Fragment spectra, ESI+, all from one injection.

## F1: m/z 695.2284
695.228/1.00 C34H40NaO14+ (precursor)
597.230/0.40
257.077/0.23 C13H14NaO4+
219.117/0.17 C17H15+
323.147/0.10 C17H23O6+
235.096/0.09 C13H15O4+
207.064/0.08 C11H11O4+
511.159/0.07 C27H27O10+
319.189/0.07 C19H27O4+
149.023/0.07 C8H5O3+
220.120/0.07
221.154/0.06 C14H21O2+
557.237/0.06 C30H37O10+
193.049/0.05 C10H9O4+
427.134/0.04 C21H24NaO8+
385.090/0.04 C20H17O8+
579.214/0.04
441.152/0.03
Which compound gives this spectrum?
Likely formula C34H40O14 ([M+Na]+, ion C34H40NaO14+). Observed at 1037 s.

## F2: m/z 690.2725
235.096/1.00 C13H15O4+
149.023/0.50 C8H5O3+
115.075/0.30 C6H11O2+
193.049/0.28 C10H9O4+
323.149/0.26 C17H23O6+
441.152/0.24 C24H25O8+
279.124/0.20 C18H17NO2+•
401.125/0.19
207.065/0.15 C11H11O4+
383.114/0.15
215.056/0.14
427.142/0.13
557.241/0.10
199.076/0.10
385.092/0.09 C20H17O8+
87.044/0.09 C4H7O2+
192.028/0.08 C9H6NO4+
612.075/0.07
Annotation?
Tentative composition C34H44NO14+. Another ion of the same compound would help confirm this. Observed at 1037 s.

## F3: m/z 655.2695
655.270/1.00 C33H44NaO12+ (precursor)
539.187/0.25 C27H32NaO10+
149.023/0.08 C8H5O3+
305.099/0.07 C14H18NaO6+
403.172/0.06 C20H28NaO7+
540.189/0.05
427.138/0.04 C23H23O8+
569.199/0.04
193.049/0.04 C10H9O4+
207.064/0.03 C11H11O4+
217.085/0.02 C13H13O3+
189.054/0.02 C11H9O3+
235.096/0.02 C13H15O4+
570.201/0.01
247.096/0.01 C14H15O4+
69.069/0.01 C5H9+
385.090/0.01 C20H17O8+
401.124/0.01
What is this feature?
Tentative composition C33H44NaO12+. Observed at 1040 s.

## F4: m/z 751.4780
751.479/1.00 C44H68N2O6P+ (precursor)
679.457/0.22 C41H64N2O4P+
680.454/0.04
149.023/0.01 C8H5O3+
193.051/0.01
564.706/0.01
234.050/0.01
271.850/0.01
518.865/0.01
322.892/0.01
607.574/0.01
101.883/0.01
268.327/0.01
165.927/0.01
391.305/0.01
322.979/0.01
583.152/0.01
223.905/0.01
Which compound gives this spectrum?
Tentative composition C44H68N2O6P+. This scan alone may not settle the call. Observed at 1042 s.

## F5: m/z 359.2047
299.185/1.00 C16H27O5+
159.065/0.99 C7H11O4+
257.134/0.39
133.101/0.38 C10H13+
341.205/0.32
151.111/0.29 C10H15O+
123.116/0.28 C9H15+
256.133/0.24
81.070/0.24 C6H9+
109.101/0.22 C8H13+
71.049/0.20 C4H7O+
121.101/0.19 C9H13+
159.117/0.19 C12H15+
275.146/0.18
341.117/0.17
91.054/0.16 C7H7+
149.097/0.15 C10H13O+
95.085/0.15 C7H11+
Which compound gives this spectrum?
Tentative composition C18H31O7+. Observed at 1046 s.

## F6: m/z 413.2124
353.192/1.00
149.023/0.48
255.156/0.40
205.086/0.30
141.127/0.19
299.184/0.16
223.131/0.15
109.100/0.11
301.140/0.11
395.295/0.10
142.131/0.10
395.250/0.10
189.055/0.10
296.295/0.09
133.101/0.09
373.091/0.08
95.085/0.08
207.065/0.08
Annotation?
Mass differences fit C2H4O2 to 353.192. Small ions: 141.127 C9H17O+, 133.101 C10H13+, 109.100 C8H13+, 95.085 C7H11+. Formula candidates: C19H34NaO8+ (score 0.30, explains 73%). Observed at 1047 s.

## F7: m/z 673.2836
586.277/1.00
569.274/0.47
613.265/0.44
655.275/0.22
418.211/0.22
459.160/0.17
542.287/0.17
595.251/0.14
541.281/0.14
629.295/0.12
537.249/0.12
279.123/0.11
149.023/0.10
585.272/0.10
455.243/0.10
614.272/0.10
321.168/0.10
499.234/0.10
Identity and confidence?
Mass differences fit H2O to 655.275, CO2 to 629.295, C2H4O2 to 613.265. Formula candidates: C36H41N4O9+ (score 0.37, explains 95%). Observed at 1054 s.

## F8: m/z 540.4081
157.122/1.00 C9H17O2+
57.033/0.46 C3H5O+
115.075/0.36 C6H11O2+
99.080/0.35 C6H11O+
59.049/0.16 C3H7O+
117.091/0.15 C6H13O2+
81.069/0.09 C6H9+
101.096/0.08 C6H13O+
175.133/0.05 C9H19O3+
97.065/0.04 C6H9O+
215.164/0.03
What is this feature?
Likely formula C27H54O9 ([M+NH4]+, ion C27H58NO9+). Likely class: Organooxygen compounds. Observed at 1055 s.
Candidates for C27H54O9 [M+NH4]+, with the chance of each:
C=CCOCC(C)OCC(C)OCC(C)OCC(C)OCC(C)OCC(C)OCC(C)OCC(C)O (in silico) (0.19)
C=CCOC(C)COC(C)COC(C)COC(C)COC(C)COC(C)COC(C)COC(C)CO (in silico) (0.03)
something else (0.78)

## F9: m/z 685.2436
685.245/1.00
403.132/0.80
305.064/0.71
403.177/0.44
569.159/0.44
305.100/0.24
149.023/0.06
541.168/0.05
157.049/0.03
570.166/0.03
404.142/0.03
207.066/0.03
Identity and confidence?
Likely formula C33H42O14 ([M+Na]+, ion C33H42NaO14+). Observed at 1058 s.

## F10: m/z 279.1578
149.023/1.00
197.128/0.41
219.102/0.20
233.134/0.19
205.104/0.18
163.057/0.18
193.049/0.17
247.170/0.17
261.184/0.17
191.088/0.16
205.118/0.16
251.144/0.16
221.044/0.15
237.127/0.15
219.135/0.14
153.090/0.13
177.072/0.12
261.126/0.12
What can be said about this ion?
Composition C16H23O4+; not identified further. Observed at 1058 s.

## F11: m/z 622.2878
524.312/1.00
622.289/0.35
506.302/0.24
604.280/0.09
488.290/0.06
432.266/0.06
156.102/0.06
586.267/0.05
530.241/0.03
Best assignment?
Mass differences fit H3PO4 to 524.312. Small ions: 156.102 C8H14NO2+. Observed at 1069 s.

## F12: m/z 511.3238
109.101/1.00 C8H13+
193.158/0.41 C13H21O+
151.112/0.32 C10H15O+
107.085/0.26 C8H11+
141.090/0.24 C8H13O2+
159.116/0.23 C12H15+
163.111/0.23 C11H15O+
95.049/0.23 C6H7O+
123.116/0.21 C9H15+
219.137/0.20 C14H19O2+
121.101/0.20 C9H13+
133.101/0.19 C10H13+
171.117/0.18 C13H15+
145.100/0.18 C11H13+
105.069/0.18 C8H9+
193.050/0.17 C10H9O4+
93.070/0.17 C7H9+
189.127/0.17 C13H17O+
Identity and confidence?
Likely formula C28H46O8 ([M+H]+, ion C28H47O8+). Observed at 1074 s.

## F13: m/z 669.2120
597.192/1.00 C29H34NaO12+
669.212/0.40 C32H38NaO14+ (precursor)
539.150/0.28 C26H28NaO11+
Which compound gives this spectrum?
Tentative composition C32H38NaO14+. Observed at 1076 s.

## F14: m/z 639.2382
639.239/1.00 C32H40NaO12+ (precursor)
387.140/0.25 C19H24NaO7+
373.161/0.15 C19H26NaO6+
289.067/0.09 C13H14NaO6+
215.046/0.08 C14H8NaO+
539.190/0.08 C29H31O10+
567.217/0.07 C29H36NaO10+
291.078/0.06
251.046/0.06
553.172/0.03
155.108/0.01
593.277/0.01
305.102/0.01
275.091/0.01 C15H15O5+
175.016/0.01
403.200/0.01
163.112/0.01
204.874/0.01
Which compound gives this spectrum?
Likely formula C32H40O12 ([M+Na]+, ion C32H40NaO12+). Observed at 1077 s.

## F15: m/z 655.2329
655.233/1.00 C32H40NaO13+ (precursor)
403.135/0.67 C19H24NaO8+
305.063/0.56 C13H14NaO7+
539.188/0.09
373.161/0.05 C19H26NaO6+
569.163/0.03
306.066/0.03
404.139/0.02
What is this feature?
Tentative composition C32H40NaO13+. Observed at 1078 s.

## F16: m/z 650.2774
117.054/1.00 C5H9O3+
293.137/0.73 C16H21O5+
323.111/0.65 C16H19O7+
415.137/0.59 C22H23O8+
149.023/0.38 C8H5O3+
163.112/0.37 C11H15O+
441.151/0.33
283.080/0.30 C13H15O7+
207.065/0.29 C11H11O4+
351.142/0.28 C18H23O7+
163.038/0.26 C9H7O3+
189.054/0.23 C11H9O3+
235.096/0.22 C13H15O4+
557.196/0.20
133.086/0.17 C6H13O3+
351.180/0.15 C19H27O6+
89.059/0.14 C4H9O2+
401.123/0.14 C21H21O8+
What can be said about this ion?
Likely formula C32H40O13 ([M+NH4]+, ion C32H44NO13+). Observed at 1081 s.

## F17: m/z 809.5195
809.522/1.00 C39H78NaO15+ (precursor)
737.500/0.21 C36H74NaO13+
738.506/0.05
149.024/0.02 C8H5O3+
141.962/0.01
563.901/0.01
434.088/0.01
88.119/0.01
123.137/0.01
488.758/0.01
70.916/0.01
296.031/0.01
135.081/0.01 C9H11O+
679.916/0.01
687.223/0.01
678.614/0.01
658.695/0.01
76.103/0.01
What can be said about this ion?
Likely formula C39H78O15 ([M+Na]+, ion C39H78NaO15+). Another ion of the same compound would help confirm this. Observed at 1083 s.

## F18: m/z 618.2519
401.122/1.00 C21H21O8+
383.112/0.84 C21H19O7+
335.148/0.71 C18H23O6+
149.023/0.30 C8H5O3+
235.096/0.29 C13H15O4+
249.075/0.15 C13H13O5+
217.086/0.14 C13H13O3+
455.170/0.11 C25H27O8+
289.143/0.10 C17H21O4+
185.060/0.10 C12H9O2+
437.159/0.09 C25H25O7+
267.086/0.07 C13H15O6+
253.106/0.05 C13H17O5+
203.070/0.04 C12H11O3+
419.149/0.04
271.130/0.03
69.070/0.03
What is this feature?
Likely formula C31H36O12 ([M+NH4]+, ion C31H40NO12+). Observed at 1085 s.

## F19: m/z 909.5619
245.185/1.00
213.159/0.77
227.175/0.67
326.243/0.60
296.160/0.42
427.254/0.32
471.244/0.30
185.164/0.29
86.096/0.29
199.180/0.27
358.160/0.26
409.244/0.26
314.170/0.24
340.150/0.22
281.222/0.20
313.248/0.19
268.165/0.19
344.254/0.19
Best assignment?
Small ions: 86.096 C5H12N+. Observed at 1088 s.

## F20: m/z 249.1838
249.184/1.00 C16H25O2+ (precursor)
193.122/0.33 C12H17O2+ (*c1cc(C(C)=O)cc(C(C)(C)C)c1O)
137.059/0.01
Which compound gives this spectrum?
Likely 3',5'-Bis(tert-butyl)-4'-hydroxyacetophenone, CC(=O)c1cc(C(C)(C)C)c(O)c(C(C)(C)C)c1 (C16H24O2, [M+H]+). Observed at 1090 s.
Candidates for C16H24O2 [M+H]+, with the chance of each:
3',5'-Bis(tert-butyl)-4'-hydroxyacetophenone, CC(=O)c1cc(C(C)(C)C)c(O)c(C(C)(C)C)c1 (0.85)
1-(3,5-dibutyl-4-hydroxyphenyl)ethanone, CCCCc1cc(C(C)=O)cc(CCCC)c1O (0.04)
something else (0.11)

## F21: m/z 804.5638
131.070/1.00 C6H11O3+
117.091/0.12 C6H13O2+
103.075/0.11 C5H11O2+
59.049/0.07 C3H7O+
115.075/0.04
175.132/0.03
189.111/0.03
Annotation?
Likely formula C39H78O15 ([M+NH4]+, ion C39H82NO15+). Observed at 1092 s.
Candidates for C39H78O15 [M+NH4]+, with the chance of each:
CC(O)COC(C)COC(C)COC(C)COC(C)COC(C)COC(C)COC(C)COC(C)COC(C)COC(C)COC(C)COC(C)C(=O)O (in silico) (0.07)
CC(O)COC(C)COC(C)COC(C)COC(C)COC(C)COC(C)COC(C)COC(C)COC(C)COC(C)COC(C)COCCC(=O)O (0.06)
something else (0.87)

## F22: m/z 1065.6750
397.195/1.00 C19H29N2O7+
496.263/0.73
245.185/0.57 C12H25N2O3+
213.159/0.53 C11H21N2O2+
227.175/0.37 C12H23N2O2+
326.243/0.37 C17H32N3O3+
468.266/0.32
379.187/0.27
514.270/0.22
415.209/0.19
344.253/0.16 C17H34N3O4+
281.221/0.16 C16H29N2O2+
609.347/0.15
86.096/0.14 C5H12N+
627.353/0.13
199.180/0.12 C11H23N2O+
528.290/0.11
253.227/0.10 C15H29N2O+
What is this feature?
Tentative composition C53H93N8O14+. Observed at 1092 s.

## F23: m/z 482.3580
104.107/1.00 C5H14NO+
184.073/0.21 C5H15NO4P+
482.360/0.20 C24H53NO6P+ (precursor)
86.096/0.04 C5H12N+
125.000/0.03
What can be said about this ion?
Probably LPC O-16:0, C24H52NO6P, as [M+H]+. Observed at 1095 s.

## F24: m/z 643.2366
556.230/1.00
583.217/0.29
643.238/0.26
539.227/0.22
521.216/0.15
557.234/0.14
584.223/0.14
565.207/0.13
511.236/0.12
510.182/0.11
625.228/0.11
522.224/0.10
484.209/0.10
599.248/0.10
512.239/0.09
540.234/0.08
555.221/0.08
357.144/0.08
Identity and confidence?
Mass differences fit H2O to 625.228, C2H4O2 to 583.217. Formula candidates: C34H35N4O9+ (score 0.22, explains 95%). Observed at 1098 s.

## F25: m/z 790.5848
117.091/1.00 C6H13O2+
175.133/0.28 C9H19O3+
115.075/0.27 C6H11O2+
99.080/0.14 C6H11O+
59.049/0.11 C3H7O+
233.175/0.08 C12H25O4+
157.122/0.08 C9H17O2+
87.044/0.05 C4H7O2+
135.102/0.04
117.055/0.04 C5H9O3+
97.065/0.04 C6H9O+
159.139/0.04
101.096/0.03
Identity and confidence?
Likely CC(O)COC(C)COC(C)COC(C)COC(C)COC(C)COC(C)COC(C)COC(C)COC(C)COC(C)COC(C)COC(C)CO (C39H80O14, [M+NH4]+). Likely class: Organooxygen compounds. Observed at 1098 s.
Candidates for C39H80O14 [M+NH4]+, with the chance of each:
CC(O)COC(C)COC(C)COC(C)COC(C)COC(C)COC(C)COC(C)COC(C)COC(C)COC(C)COC(C)COC(C)CO (0.74)
something else (0.26)

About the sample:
Source given for the study: environmental samples
Mass spectrometer: LTQ Orbitrap Elite
Run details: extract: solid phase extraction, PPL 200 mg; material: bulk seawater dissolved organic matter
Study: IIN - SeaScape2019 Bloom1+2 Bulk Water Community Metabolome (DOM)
